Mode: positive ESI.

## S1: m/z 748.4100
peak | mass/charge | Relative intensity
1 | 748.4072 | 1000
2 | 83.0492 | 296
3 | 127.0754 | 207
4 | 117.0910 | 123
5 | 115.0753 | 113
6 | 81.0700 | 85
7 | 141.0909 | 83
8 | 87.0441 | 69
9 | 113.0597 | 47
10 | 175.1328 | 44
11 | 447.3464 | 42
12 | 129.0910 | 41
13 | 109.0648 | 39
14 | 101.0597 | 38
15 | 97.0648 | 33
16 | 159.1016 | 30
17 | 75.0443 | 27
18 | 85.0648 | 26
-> Small ions: 159.1016 C8H15O3+, 141.0909 C8H13O2+, 129.0910 C7H13O2+, 127.0754 C7H11O2+, 117.0910 C6H13O2+, 115.0753 C6H11O2+, 113.0597 C6H9O2+, 109.0648 C7H9O+, 101.0597 C5H9O2+, 97.0648 C6H9O+, 87.0441 C4H7O2+, 85.0648 C5H9O+, 83.0492 C5H7O+, 81.0700 C6H9+, 75.0443 C3H7O2+. RT 7.7 min.

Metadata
Source given for the study: environmental samples
MS platform: Q Exactive
Preparation in this study: Dissolved organic matter extracted by solid phase extraction (PPL); untargeted LC-MS/MS on a Q Exactive.
Run details: material: coral reef dissolved organic matter (PPL extract); extract: solid phase extraction PPL; setting: coral reef incubation experiment
Study: Coral reef DOM - REACTOME Hawaii 2017
Repository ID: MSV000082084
